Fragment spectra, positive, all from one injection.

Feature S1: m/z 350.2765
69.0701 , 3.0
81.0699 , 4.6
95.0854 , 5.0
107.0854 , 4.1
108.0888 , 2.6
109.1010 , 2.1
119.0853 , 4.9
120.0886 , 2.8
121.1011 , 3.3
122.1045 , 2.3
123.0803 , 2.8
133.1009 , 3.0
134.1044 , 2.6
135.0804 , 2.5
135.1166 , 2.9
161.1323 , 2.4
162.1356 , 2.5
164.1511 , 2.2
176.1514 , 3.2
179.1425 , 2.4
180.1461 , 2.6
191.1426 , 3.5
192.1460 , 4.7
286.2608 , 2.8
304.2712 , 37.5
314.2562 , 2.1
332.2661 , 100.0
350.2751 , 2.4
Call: Tentative composition C22H37O3+. What was isolated is the M+1 isotope of that ion. Elutes at 358 s.

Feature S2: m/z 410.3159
83.0605 , 33.3 C4H7N2+
95.0603 , 10.6 C5H7N2+
126.1025 , 100.0 C6H12N3+
207.1737 , 2.2
250.2520 , 2.3
410.3158 , 36.0 precursor
Call: Tentative composition C26H40N3O+. Estimated probability 0.70. Elutes at 365 s.

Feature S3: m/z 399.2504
60.0812 , 13.3
61.0845 , 2.5
67.0546 , 3.4
79.0542 , 3.1
81.0698 , 5.4 C6H9+
85.0284 , 100.0 C4H5O2+
86.0318 , 17.8
91.0539 , 3.8
93.0700 , 2.9
95.0853 , 4.3 C7H11+
119.0853 , 5.8 C9H11+
131.0858 , 2.7
144.1020 , 3.1
157.1013 , 2.2
187.9792 , 2.4
296.2940 , 3.8
340.2560 , 2.2
381.2785 , 2.5
389.4763 , 2.1
399.2517 , 26.2 precursor
Call: Likely Tri(butoxyethyl)phosphate, CCCCOCCOP(=O)(OCCOCCCC)OCCOCCCC (C18H39O7P, [M+H]+). Likely class: Organic phosphoric acids and derivatives. This scan alone may not settle the call. Estimated probability 0.86. Elutes at 380 s.
Ranked candidates for C18H39O7P [M+H]+: 0.86 Tri(butoxyethyl)phosphate, CCCCOCCOP(=O)(OCCOCCCC)OCCOCCCC; 0.14 not listed

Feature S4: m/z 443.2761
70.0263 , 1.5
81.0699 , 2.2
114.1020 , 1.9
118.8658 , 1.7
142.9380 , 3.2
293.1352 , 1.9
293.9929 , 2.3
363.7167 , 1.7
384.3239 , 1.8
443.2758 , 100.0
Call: Tentative composition C25H40NaO5+. This scan alone may not settle the call. Elutes at 380 s.

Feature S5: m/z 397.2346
57.0406 , 3.1
84.0809 , 22.1 C5H10N+
92.8711 , 4.0
101.1075 , 3.4 C5H13N2+
167.1136 , 3.6
219.0993 , 5.3 C9H11N6O+ (C12H18O lost)
347.1981 , 10.6 C20H23N6+ (CH6O2 lost)
365.2086 , 7.7 C20H25N6O+ (CH4O lost)
379.2236 , 8.6 C21H27N6O+ (H2O lost)
397.2351 , 100.0 precursor
Call: Ion C21H29N6O2+, likely [M+H]+ of C21H28N6O2; structure open. Estimated probability 0.71. Elutes at 364 s.

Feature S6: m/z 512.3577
60.0812 , 5.1 C3H10N+
73.0286 , 2.7
86.0964 , 5.3 C5H12N+
104.1069 , 100.0 C5H14NO+
132.1018 , 17.3 C6H14NO2+
266.2843 , 4.8 C18H36N+
340.3210 , 18.8 C21H42NO2+ (C7H8O5 lost)
512.3578 , 36.7 precursor
Call: Likely LDGCC 18:3, CCC=CCC=CCC=CCCCCCCCC(=O)OCC(O)COC(OCC[N+](C)(C)C)C(=O)[O-] or a close isomer (C28H49NO7, [M+H]+). This scan alone may not settle the call. Estimated probability 0.74. Elutes at 366 s.
Ranked candidates for C28H49NO7 [M+H]+: 0.33 LDGCC 18:3, CCC=CCC=CCC=CCCCCCCCC(=O)OCC(O)COC(OCC[N+](C)(C)C)C(=O)[O-]; 0.67 not listed

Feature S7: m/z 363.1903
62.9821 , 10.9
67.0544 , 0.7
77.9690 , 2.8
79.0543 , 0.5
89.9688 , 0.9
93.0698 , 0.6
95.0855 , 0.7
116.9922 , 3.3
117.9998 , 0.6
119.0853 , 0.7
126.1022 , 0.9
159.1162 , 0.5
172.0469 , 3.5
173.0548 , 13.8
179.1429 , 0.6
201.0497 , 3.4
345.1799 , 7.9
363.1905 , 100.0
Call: Neutral losses: H2O to 345.1799. Fragments with one fitting formula: 126.1022 C6H12N3+, 95.0855 C7H11+, 67.0544 C5H7+. Elutes at 373 s.

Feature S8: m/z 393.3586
55.0546 , 2.0 C4H7+
57.0702 , 3.9 C4H9+
61.0208 , 1.8
67.0545 , 4.6 C5H7+
69.0701 , 2.1 C5H9+
72.0810 , 19.4 C4H10N+
79.0544 , 2.8 C6H7+
81.0699 , 5.7 C6H9+
83.0854 , 3.9 C6H11+
85.0649 , 3.4 C5H9O+
93.0698 , 3.1 C7H9+
95.0855 , 2.8 C7H11+
97.0758 , 2.6 C5H9N2+
109.1014 , 2.9 C8H13+
114.1025 , 29.1 C5H12N3+
115.0863 , 5.5 C5H11N2O+
119.0849 , 2.2 C9H11+
333.3252 , 17.6 C22H41N2+ (CH4N2O lost)
334.3104 , 30.2 C22H40NO+ (CH5N3 lost)
366.2343 , 2.1
375.2740 , 5.5
376.3320 , 15.8 C23H42N3O+ (NH3 lost)
393.3586 , 100.0 precursor
Call: Ion C23H45N4O+, likely [M+H]+ of C23H44N4O; structure open. Estimated probability 0.89. Elutes at 380 s.

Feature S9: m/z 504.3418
86.0964 , 26.0 C5H12N+
104.1069 , 100.0 C5H14NO+
146.9816 , 9.0 C2H5NaO4P+
445.2685 , 59.3 C21H43NaO6P+ (C3H9N lost)
504.3415 , 8.2 precursor
Call: Tentatively the lipid LPC O-16:0 (C24H52NO6P, [M+Na]+). Estimated probability 0.64. Elutes at 385 s.

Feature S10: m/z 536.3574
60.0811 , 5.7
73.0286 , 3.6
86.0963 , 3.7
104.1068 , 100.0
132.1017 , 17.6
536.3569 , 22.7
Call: Tentative formulas, best first: C30H50NO7+ (100% of fragment height). Top candidate: [M+H]+ of C30H49NO7. Under C30H50NO7+: peaks explained: 132.1017 C6H14NO2+, 104.1068 C5H14NO+, 60.0811 C3H10N+. Elutes at 364 s.

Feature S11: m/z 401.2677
67.0545 , 25.6 C5H7+
81.0700 , 30.5 C6H9+
91.0542 , 33.2 C7H7+
93.0698 , 24.3 C7H9+
117.0696 , 42.4 C9H9+
119.0853 , 32.1 C9H11+
129.0696 , 41.2 C10H9+
131.0852 , 40.6 C10H11+
141.0696 , 23.5 C11H9+
143.0855 , 38.6 C11H11+
145.1011 , 29.1 C11H13+
157.1009 , 27.6 C12H13+
169.1007 , 26.1 C13H13+
171.1163 , 43.4 C13H15+
173.1326 , 24.3 C13H17+
183.1168 , 27.0 C14H15+
185.1325 , 24.9 C14H17+
197.1324 , 26.0 C15H17+
199.1479 , 29.6 C15H19+
211.1478 , 27.2 C16H19+ (C9H18O4 lost)
213.1634 , 27.7 C16H21+ (C9H16O4 lost)
221.1323 , 31.0
225.1637 , 38.6 C17H21+ (C8H16O4 lost)
267.2102 , 41.0 C20H27+ (C5H10O4 lost)
281.2257 , 22.7 C21H29+ (C4H8O4 lost)
291.2099 , 50.8 C22H27+ (C3H10O4 lost)
309.2207 , 100.0 C22H29O+ (C3H8O3 lost)
401.2687 , 97.9 precursor
Call: Tentatively the lipid MG 22:6;O (C25H38O5, [M+H-H2O]+). Estimated probability 0.63. Elutes at 359 s.

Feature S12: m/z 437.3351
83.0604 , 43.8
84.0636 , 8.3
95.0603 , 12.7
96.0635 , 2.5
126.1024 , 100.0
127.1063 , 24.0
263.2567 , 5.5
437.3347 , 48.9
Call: Tentative composition C28H42N3O+. What was isolated is the M+1 isotope of that ion. Estimated probability 0.88. Elutes at 384 s.

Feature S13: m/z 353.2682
57.0703 , 20.2 C4H9+
67.0545 , 57.0 C5H7+
79.0543 , 42.7 C6H7+
81.0700 , 87.8 C6H9+
85.0648 , 17.3 C5H9O+
91.0541 , 17.4 C7H7+
93.0699 , 78.4 C7H9+
95.0855 , 72.3 C7H11+
99.0803 , 24.5 C6H11O+
105.0699 , 17.3 C8H9+
107.0855 , 58.6 C8H11+
109.1012 , 28.2 C8H13+
121.1011 , 68.2 C9H13+
131.0854 , 30.8 C10H11+
133.1009 , 19.7 C10H13+
135.1167 , 49.1 C10H15+
145.1010 , 30.8 C11H13+
147.1168 , 23.5 C11H15+
149.1324 , 42.3 C11H17+
159.1166 , 26.3 C12H15+ (C9H22O4 lost)
161.1324 , 19.6 C12H17+ (C9H20O4 lost)
163.1479 , 57.9 C12H19+ (C9H18O4 lost)
173.1324 , 28.1 C13H17+ (C8H20O4 lost)
177.1636 , 36.5 C13H21+ (C8H16O4 lost)
233.2262 , 28.4 C17H29+ (C4H8O4 lost)
243.2106 , 74.2 C18H27+ (C3H10O4 lost)
261.2212 , 100.0 C18H29O+ (C3H8O3 lost)
353.2689 , 22.0 precursor
Call: Likely the lipid MG 18:3 (C21H36O4, [M+H]+). Estimated probability 0.71. Elutes at 369 s.

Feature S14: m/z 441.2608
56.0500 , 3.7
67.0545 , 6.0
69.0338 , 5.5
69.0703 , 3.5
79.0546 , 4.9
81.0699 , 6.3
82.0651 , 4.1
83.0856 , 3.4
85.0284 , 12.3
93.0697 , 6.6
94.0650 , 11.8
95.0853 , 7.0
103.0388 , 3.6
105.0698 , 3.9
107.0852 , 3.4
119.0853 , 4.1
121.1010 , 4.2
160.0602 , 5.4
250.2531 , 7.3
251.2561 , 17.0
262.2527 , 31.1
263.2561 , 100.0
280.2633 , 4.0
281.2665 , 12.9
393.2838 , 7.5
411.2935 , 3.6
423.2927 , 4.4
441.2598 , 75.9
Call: Tentative composition C20H42O8P+. The call may need more than this one scan. Elutes at 366 s.

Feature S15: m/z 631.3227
67.0544 , 11.7 C5H7+
79.0540 , 8.1 C6H7+
81.0338 , 7.0 C5H5O+
81.0700 , 21.5 C6H9+
91.0541 , 7.3 C7H7+
93.0698 , 12.2 C7H9+
95.0853 , 9.3 C7H11+
98.9839 , 34.4 H4O4P+
105.0700 , 23.9 C8H9+
107.0855 , 9.8 C8H11+
119.0853 , 14.8 C9H11+
121.1011 , 21.3 C9H13+
131.0854 , 7.9 C10H11+
133.1009 , 19.7 C10H13+
135.1161 , 10.1 C10H15+
145.1011 , 10.9 C11H13+
147.1164 , 12.8 C11H15+
155.0103 , 100.0 C3H8O5P+
171.1172 , 7.9 C13H15+
185.1326 , 6.9 C14H17+
189.1633 , 7.7 C14H21+
203.1786 , 9.8 C15H23+
217.1948 , 16.2 C16H25+
231.2104 , 11.2 C17H27+
297.2566 , 29.8 C22H33+
315.2684 , 47.3 C22H35O+
317.0621 , 11.8 C9H18O10P+
389.3048 , 38.8 C25H41O3+
Call: Tentatively the lipid LPI 22:4 (C31H53O12P, [M+H-H2O]+). Estimated probability 0.64. Elutes at 380 s.

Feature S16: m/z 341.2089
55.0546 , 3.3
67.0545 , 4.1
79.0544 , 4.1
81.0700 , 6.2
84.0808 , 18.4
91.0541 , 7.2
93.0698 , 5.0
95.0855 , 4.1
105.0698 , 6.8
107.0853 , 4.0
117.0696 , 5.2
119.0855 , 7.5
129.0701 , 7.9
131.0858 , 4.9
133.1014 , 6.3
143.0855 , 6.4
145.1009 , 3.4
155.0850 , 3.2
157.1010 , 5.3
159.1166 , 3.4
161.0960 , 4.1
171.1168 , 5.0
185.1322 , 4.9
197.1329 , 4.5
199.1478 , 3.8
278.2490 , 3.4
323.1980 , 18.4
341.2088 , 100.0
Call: Neutral losses: H2O to 323.1980. Fragments with one fitting formula: 171.1168 C13H15+, 159.1166 C12H15+, 157.1010 C12H13+, 155.0850 C12H11+, 145.1009 C11H13+, 143.0855 C11H11+, 133.1014 C10H13+, 131.0858 C10H11+, 129.0701 C10H9+, 119.0855 C9H11+, 117.0696 C9H9+, 107.0853 C8H11+, 105.0698 C8H9+, 95.0855 C7H11+, 93.0698 C7H9+, 91.0541 C7H7+, 84.0808 C5H10N+, 81.0700 C6H9+, 79.0544 C6H7+, 67.0545 C5H7+, 55.0546 C4H7+. Often a marker: 91.0541 (benzyl or tropylium), 84.0808 (lysine or pipecolate immonium); isomers are possible. Elutes at 382 s.

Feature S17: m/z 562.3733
60.0812 , 4.3 C3H10N+
73.0287 , 3.7
86.0964 , 4.0
104.1069 , 100.0 C5H14NO+
132.1018 , 18.5 C6H14NO2+
562.3736 , 19.8 precursor
Call: Tentatively LDGCC 22:6, CCC=CCC=CCC=CCC=CCC=CCC=CCCC(=O)OCC(O)COC(OCC[N+](C)(C)C)C(=O)[O-] or a related isomer (C32H51NO7, [M+H]+). Likely class: Glycerolipids. Estimated probability 0.66. Elutes at 381 s.
Ranked candidates for C32H51NO7 [M+H]+: 0.66 LDGCC 22:6, CCC=CCC=CCC=CCC=CCC=CCC=CCCC(=O)OCC(O)COC(OCC[N+](C)(C)C)C(=O)[O-]; 0.03 CCC=CCC=CCC=CCC=CCC=CCC=CCCC(=O)OC(CO)COC(OCC[N+](C)(C)C)C(=O)[O-] (in silico); 0.31 not listed

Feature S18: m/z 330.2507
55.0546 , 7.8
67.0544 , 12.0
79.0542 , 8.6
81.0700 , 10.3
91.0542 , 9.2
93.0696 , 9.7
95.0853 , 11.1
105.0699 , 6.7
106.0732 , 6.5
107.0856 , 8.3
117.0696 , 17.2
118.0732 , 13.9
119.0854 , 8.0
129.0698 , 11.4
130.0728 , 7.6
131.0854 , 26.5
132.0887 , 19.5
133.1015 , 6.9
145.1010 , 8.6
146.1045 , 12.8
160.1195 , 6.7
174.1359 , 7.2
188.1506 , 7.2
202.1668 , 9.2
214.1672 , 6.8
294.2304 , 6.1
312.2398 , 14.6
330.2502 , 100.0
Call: Tentative composition C22H33O2+. What was isolated is the M+1 isotope of that ion. Estimated probability 0.76. Elutes at 383 s.

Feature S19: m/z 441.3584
57.0339 , 10.2 C3H5O+
57.0703 , 17.4 C4H9+
58.0373 , 2.7
58.0737 , 3.5
62.0604 , 100.0 C2H8NO+
63.0575 , 2.5
63.0637 , 10.9
67.0545 , 2.3
71.0858 , 17.4 C5H11+
72.0811 , 7.0 C4H10N+
72.0891 , 3.3
75.0442 , 52.1
76.0476 , 8.6
85.1012 , 11.5 C6H13+
86.1045 , 4.7
93.0699 , 2.3
97.1011 , 2.8
98.9841 , 24.4
105.0697 , 2.3
114.1025 , 7.9 C5H12N3+
124.0158 , 3.5
142.0262 , 5.1
155.0100 , 7.8
173.0206 , 7.8
300.2975 , 12.2
397.2707 , 2.5
398.2749 , 17.7
441.3593 , 27.9 precursor
Call: Ion C27H45N4O+, likely [M+H]+ of C27H44N4O; structure open. This scan alone may not settle the call. Estimated probability 0.85. Elutes at 381 s.

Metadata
Source given for the study: environmental samples
Instrument: Q Exactive
Method: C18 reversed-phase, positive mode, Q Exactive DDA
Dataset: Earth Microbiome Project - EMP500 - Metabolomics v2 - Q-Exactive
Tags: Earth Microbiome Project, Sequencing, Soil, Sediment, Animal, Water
